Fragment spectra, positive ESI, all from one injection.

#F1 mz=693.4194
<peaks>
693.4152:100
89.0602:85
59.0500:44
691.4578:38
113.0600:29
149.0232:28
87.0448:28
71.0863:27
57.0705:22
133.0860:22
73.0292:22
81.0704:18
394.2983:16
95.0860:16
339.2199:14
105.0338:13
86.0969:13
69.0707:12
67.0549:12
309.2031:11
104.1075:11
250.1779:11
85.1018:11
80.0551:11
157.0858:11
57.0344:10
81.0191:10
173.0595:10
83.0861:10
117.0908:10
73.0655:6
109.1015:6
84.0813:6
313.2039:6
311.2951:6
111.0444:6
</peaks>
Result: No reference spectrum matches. No formula scored well. By mass alone: 113.0600 C6H9O2+, 111.0444 C6H7O2+, 109.1015 C8H13+, 104.1075 C5H14NO+, 95.0860 C7H11+, 89.0602 C4H9O2+, 87.0448 C4H7O2+, 86.0969 C5H12N+, 85.1018 C6H13+, 84.0813 C5H10N+, 83.0861 C6H11+, 81.0704 C6H9+, 73.0655 C4H9O+, 73.0292 C3H5O2+, 71.0863 C5H11+, 69.0707 C5H9+, 67.0549 C5H7+, 59.0500 C3H7O+, 57.0705 C4H9+. RT = 1634 s

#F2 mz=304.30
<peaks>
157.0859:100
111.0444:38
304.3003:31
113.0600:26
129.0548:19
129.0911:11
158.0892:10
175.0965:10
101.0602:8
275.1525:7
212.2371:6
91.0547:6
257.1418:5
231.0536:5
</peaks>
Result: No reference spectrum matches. No formula scored well. By mass alone: 101.0602 C5H9O2+, 91.0547 C7H7+. RT = 1634 s

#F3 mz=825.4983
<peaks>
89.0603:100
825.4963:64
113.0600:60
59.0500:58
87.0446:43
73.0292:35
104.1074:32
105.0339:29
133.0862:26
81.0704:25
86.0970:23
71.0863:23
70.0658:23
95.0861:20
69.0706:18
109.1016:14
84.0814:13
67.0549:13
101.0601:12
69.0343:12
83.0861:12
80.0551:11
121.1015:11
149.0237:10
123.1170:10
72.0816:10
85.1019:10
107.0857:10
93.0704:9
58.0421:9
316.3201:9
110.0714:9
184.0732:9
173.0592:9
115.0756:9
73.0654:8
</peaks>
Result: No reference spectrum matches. No formula scored well. By mass alone: 133.0862 C6H13O3+, 123.1170 C9H15+, 121.1015 C9H13+, 115.0756 C6H11O2+, 113.0600 C6H9O2+, 110.0714 C5H8N3+, 109.1016 C8H13+, 107.0857 C8H11+, 104.1074 C5H14NO+, 101.0601 C5H9O2+, 95.0861 C7H11+, 93.0704 C7H9+, 89.0603 C4H9O2+, 87.0446 C4H7O2+, 86.0970 C5H12N+, 85.1019 C6H13+, 84.0814 C5H10N+, 83.0861 C6H11+, 81.0704 C6H9+, 73.0654 C4H9O+, 73.0292 C3H5O2+, 72.0816 C4H10N+, 71.0863 C5H11+, 70.0658 C4H8N+, 69.0706 C5H9+, 69.0343 C4H5O+, 67.0549 C5H7+, 59.0500 C3H7O+. RT = 1634 s

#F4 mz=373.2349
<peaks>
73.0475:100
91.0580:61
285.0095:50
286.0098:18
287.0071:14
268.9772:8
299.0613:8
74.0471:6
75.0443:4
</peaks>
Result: Reads as siloxane background ion. RT = 1635 s

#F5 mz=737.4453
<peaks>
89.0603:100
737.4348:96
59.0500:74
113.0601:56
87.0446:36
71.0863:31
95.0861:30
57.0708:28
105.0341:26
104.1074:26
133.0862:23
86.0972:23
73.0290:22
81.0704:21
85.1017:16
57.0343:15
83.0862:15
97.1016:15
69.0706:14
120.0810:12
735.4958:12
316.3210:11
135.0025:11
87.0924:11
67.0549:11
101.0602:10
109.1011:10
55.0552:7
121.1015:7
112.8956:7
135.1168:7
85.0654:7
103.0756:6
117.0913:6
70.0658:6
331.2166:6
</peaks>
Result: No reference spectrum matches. No formula scored well. By mass alone: 135.1168 C10H15+, 133.0862 C6H13O3+, 121.1015 C9H13+, 120.0810 C8H10N+, 117.0913 C6H13O2+, 113.0601 C6H9O2+, 109.1011 C8H13+, 104.1074 C5H14NO+, 103.0756 C5H11O2+, 101.0602 C5H9O2+, 97.1016 C7H13+, 95.0861 C7H11+, 89.0603 C4H9O2+, 87.0924 C4H11N2+, 87.0446 C4H7O2+, 86.0972 C5H12N+, 85.1017 C6H13+, 85.0654 C5H9O+, 83.0862 C6H11+, 81.0704 C6H9+, 73.0290 C3H5O2+, 71.0863 C5H11+, 70.0658 C4H8N+, 69.0706 C5H9+, 67.0549 C5H7+, 59.0500 C3H7O+, 57.0343 C3H5O+. RT = 1635 s

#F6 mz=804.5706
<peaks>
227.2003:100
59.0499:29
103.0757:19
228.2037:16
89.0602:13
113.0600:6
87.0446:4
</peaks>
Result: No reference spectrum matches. No formula scored well. By mass alone: 113.0600 C6H9O2+, 103.0757 C5H11O2+, 89.0602 C4H9O2+, 59.0499 C3H7O+. RT = 1635 s

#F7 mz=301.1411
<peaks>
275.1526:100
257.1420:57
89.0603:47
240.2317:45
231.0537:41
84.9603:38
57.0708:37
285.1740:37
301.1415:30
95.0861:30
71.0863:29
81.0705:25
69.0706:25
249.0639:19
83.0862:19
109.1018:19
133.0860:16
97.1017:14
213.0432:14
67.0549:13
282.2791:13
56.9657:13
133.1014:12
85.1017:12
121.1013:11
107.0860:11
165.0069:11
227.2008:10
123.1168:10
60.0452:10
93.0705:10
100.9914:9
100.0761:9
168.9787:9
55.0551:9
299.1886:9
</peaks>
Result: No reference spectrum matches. No formula scored well. By mass alone: 133.1014 C10H13+, 123.1168 C9H15+, 121.1013 C9H13+, 109.1018 C8H13+, 107.0860 C8H11+, 100.0761 C5H10NO+, 97.1017 C7H13+, 95.0861 C7H11+, 93.0705 C7H9+, 89.0603 C4H9O2+, 85.1017 C6H13+, 83.0862 C6H11+, 81.0705 C6H9+, 71.0863 C5H11+, 69.0706 C5H9+, 67.0549 C5H7+, 60.0452 C2H6NO+. RT = 1636 s

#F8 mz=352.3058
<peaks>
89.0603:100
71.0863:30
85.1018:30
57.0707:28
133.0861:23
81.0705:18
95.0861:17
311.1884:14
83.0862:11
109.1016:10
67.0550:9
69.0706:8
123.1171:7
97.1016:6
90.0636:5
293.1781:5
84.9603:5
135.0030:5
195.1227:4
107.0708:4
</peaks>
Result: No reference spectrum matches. No formula scored well. By mass alone: 123.1171 C9H15+, 109.1016 C8H13+, 97.1016 C7H13+, 95.0861 C7H11+, 89.0603 C4H9O2+, 85.1018 C6H13+, 83.0862 C6H11+, 81.0705 C6H9+, 71.0863 C5H11+, 69.0706 C5H9+, 67.0550 C5H7+. RT = 1636 s

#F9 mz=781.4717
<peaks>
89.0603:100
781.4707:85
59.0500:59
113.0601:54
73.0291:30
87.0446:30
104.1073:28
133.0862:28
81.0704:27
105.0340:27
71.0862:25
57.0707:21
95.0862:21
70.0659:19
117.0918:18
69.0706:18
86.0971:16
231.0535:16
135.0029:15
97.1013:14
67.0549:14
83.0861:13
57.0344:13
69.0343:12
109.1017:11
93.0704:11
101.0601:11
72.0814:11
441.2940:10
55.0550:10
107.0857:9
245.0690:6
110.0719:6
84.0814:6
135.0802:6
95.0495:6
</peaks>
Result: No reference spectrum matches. No formula scored well. By mass alone: 133.0862 C6H13O3+, 117.0918 C6H13O2+, 113.0601 C6H9O2+, 110.0719 C5H8N3+, 109.1017 C8H13+, 107.0857 C8H11+, 104.1073 C5H14NO+, 101.0601 C5H9O2+, 97.1013 C7H13+, 95.0862 C7H11+, 95.0495 C6H7O+, 93.0704 C7H9+, 89.0603 C4H9O2+, 87.0446 C4H7O2+, 86.0971 C5H12N+, 84.0814 C5H10N+, 83.0861 C6H11+, 81.0704 C6H9+, 73.0291 C3H5O2+, 72.0814 C4H10N+, 71.0862 C5H11+, 70.0659 C4H8N+, 69.0706 C5H9+, 69.0343 C4H5O+, 67.0549 C5H7+, 59.0500 C3H7O+, 57.0707 C4H9+, 55.0550 C4H7+. RT = 1636 s

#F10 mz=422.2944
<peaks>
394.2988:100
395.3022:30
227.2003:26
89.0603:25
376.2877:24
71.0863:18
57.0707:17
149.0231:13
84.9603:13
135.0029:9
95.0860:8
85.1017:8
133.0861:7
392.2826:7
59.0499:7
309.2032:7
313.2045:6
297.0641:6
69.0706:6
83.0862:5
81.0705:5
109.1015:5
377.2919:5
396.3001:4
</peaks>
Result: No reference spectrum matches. No formula scored well. By mass alone: 95.0860 C7H11+, 89.0603 C4H9O2+, 85.1017 C6H13+, 83.0862 C6H11+, 81.0705 C6H9+, 71.0863 C5H11+, 69.0706 C5H9+, 59.0499 C3H7O+, 57.0707 C4H9+. RT = 1636 s

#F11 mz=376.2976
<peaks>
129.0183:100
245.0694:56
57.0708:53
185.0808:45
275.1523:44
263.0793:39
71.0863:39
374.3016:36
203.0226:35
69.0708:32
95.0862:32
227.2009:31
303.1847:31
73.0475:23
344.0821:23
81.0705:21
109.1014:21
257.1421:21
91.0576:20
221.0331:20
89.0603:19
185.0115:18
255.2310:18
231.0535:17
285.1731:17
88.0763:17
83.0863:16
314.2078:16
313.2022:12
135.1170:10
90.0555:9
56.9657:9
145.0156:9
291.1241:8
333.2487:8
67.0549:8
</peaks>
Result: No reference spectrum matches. No formula scored well. By mass alone: 135.1170 C10H15+, 109.1014 C8H13+, 95.0862 C7H11+, 90.0555 C3H8NO2+, 89.0603 C4H9O2+, 88.0763 C4H10NO+, 83.0863 C6H11+, 81.0705 C6H9+, 71.0863 C5H11+, 69.0708 C5H9+, 67.0549 C5H7+. RT = 1637 s

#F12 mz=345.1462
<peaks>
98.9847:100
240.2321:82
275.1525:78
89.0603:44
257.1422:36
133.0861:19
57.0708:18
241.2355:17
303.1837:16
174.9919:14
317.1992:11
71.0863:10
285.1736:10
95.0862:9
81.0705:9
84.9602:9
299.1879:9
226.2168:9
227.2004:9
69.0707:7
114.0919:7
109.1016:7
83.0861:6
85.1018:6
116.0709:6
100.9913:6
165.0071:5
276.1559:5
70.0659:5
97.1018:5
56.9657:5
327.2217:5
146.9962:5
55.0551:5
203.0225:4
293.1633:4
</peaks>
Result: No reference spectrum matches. No formula scored well. By mass alone: 133.0861 C6H13O3+, 116.0709 C5H10NO2+, 114.0919 C6H12NO+, 109.1016 C8H13+, 97.1018 C7H13+, 95.0862 C7H11+, 89.0603 C4H9O2+, 85.1018 C6H13+, 83.0861 C6H11+, 81.0705 C6H9+, 71.0863 C5H11+, 70.0659 C4H8N+, 69.0707 C5H9+. RT = 1637 s

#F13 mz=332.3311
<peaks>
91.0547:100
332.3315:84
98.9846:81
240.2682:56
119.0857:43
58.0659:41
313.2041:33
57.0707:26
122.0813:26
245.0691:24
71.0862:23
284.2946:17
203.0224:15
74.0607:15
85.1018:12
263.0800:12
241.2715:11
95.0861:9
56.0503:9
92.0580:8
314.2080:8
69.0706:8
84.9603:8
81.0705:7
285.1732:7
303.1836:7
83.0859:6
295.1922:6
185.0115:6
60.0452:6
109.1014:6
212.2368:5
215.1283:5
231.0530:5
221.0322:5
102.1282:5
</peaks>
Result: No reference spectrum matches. No formula scored well. By mass alone: 122.0813 C4H12NO3+, 119.0857 C9H11+, 109.1014 C8H13+, 95.0861 C7H11+, 91.0547 C7H7+, 85.1018 C6H13+, 83.0859 C6H11+, 81.0705 C6H9+, 74.0607 C3H8NO+, 71.0862 C5H11+, 69.0706 C5H9+, 60.0452 C2H6NO+, 58.0659 C3H8N+, 57.0707 C4H9+, 56.0503 C3H6N+. RT = 1637 s

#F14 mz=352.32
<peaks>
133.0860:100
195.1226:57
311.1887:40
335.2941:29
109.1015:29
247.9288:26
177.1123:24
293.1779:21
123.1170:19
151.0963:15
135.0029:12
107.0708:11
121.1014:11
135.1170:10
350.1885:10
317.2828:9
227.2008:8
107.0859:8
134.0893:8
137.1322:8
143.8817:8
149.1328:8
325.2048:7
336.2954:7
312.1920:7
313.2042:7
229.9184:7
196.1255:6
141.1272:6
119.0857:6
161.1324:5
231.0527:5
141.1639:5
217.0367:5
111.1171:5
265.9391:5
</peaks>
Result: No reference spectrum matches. No formula scored well. By mass alone: 149.1328 C11H17+, 141.1639 C10H21+, 135.1170 C10H15+, 123.1170 C9H15+, 121.1014 C9H13+, 119.0857 C9H11+, 111.1171 C8H15+, 109.1015 C8H13+, 107.0859 C8H11+, 107.0708 C4H11O3+. RT = 1637 s

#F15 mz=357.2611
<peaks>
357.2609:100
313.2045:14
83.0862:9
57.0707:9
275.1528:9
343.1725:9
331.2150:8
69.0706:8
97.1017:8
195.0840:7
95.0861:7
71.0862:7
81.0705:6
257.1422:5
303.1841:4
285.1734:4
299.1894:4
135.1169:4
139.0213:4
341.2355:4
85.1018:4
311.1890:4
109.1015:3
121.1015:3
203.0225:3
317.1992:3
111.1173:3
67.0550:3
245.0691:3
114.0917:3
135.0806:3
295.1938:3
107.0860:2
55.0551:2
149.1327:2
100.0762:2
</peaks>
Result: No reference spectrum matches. No formula scored well. By mass alone: 149.1327 C11H17+, 135.1169 C10H15+, 135.0806 C9H11O+, 121.1015 C9H13+, 114.0917 C6H12NO+, 111.1173 C8H15+, 109.1015 C8H13+, 107.0860 C8H11+, 100.0762 C5H10NO+, 97.1017 C7H13+, 95.0861 C7H11+, 85.1018 C6H13+, 83.0862 C6H11+, 81.0705 C6H9+, 71.0862 C5H11+, 69.0706 C5H9+, 67.0550 C5H7+. RT = 1638 s

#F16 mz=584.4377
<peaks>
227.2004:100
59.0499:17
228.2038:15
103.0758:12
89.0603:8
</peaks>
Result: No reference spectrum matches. No formula scored well. By mass alone: 103.0758 C5H11O2+, 89.0603 C4H9O2+, 59.0499 C3H7O+. RT = 1639 s

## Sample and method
Species: Theonella swinhoei
MS platform: Q Exactive
Preparation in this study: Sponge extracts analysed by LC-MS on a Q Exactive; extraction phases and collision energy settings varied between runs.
Title: Theonella swinhoei (white chemotype)
Repository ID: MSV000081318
